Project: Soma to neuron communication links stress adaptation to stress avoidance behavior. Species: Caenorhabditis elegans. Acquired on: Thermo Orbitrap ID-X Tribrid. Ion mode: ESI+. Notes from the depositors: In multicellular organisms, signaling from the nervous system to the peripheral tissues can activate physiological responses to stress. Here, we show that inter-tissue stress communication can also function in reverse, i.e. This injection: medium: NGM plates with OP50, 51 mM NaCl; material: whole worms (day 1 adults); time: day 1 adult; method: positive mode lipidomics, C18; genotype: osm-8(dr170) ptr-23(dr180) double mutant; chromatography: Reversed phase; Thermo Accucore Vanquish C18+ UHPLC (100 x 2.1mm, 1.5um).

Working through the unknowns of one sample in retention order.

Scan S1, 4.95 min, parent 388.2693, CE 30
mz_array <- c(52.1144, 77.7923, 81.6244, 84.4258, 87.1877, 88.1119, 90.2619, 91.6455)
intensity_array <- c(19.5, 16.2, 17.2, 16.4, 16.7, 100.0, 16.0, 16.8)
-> Tentative composition C20H38NO6+. A better scan would help confirm this. Much of the strong signal is not assigned to this ion. The spectrum may be mixed.

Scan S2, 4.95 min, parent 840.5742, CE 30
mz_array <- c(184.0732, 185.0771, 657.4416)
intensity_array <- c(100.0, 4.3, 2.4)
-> Tentative composition C46H83NO10P+. The spectrum may be mixed.
Assigned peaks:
  184.0732 = C5H15NO4P+
Chance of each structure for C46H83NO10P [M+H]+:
  CCCCCC=CCC1OC1CCCCCCCC(=O)OC(COC(=O)CCCCCCCCCCc1oc(CCC)c(C)c1C)COP(=O)(O)OCC[N+](C)(C)C 0.04
  CCCCCC=CCC1OC1CCCCCCCC(=O)OC(COC(=O)CCCCCCCCc1oc(CCCCC)c(C)c1C)COP(=O)(O)OCC[N+](C)(C)C 0.04
  CCCCCC=CCC1OC1CCCCCCCC(=O)OCC(COP(=O)(O)OCC[N+](C)(C)C)OC(=O)CCCCCCCCCCc1oc(CCC)c(C)c1C 0.04
  CCCCCC1OC1CC=CCCCCCCCC(=O)OCC(COP(=O)(O)OCC[N+](C)(C)C)OC(=O)CCCCCCCCCCc1oc(CCC)c(C)c1C 0.03
  not listed 0.85

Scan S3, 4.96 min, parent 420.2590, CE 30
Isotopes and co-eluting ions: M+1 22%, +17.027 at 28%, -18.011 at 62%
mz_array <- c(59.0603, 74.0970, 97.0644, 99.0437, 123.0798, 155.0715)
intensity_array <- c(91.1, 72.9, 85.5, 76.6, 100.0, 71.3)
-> Tentative composition C20H38NO8+. A better scan would help confirm this.
Assigned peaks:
  74.0970 = C4H12N+
  97.0644 = C6H9O+
  99.0437 = C5H7O2+
  123.0798 = C8H11O+
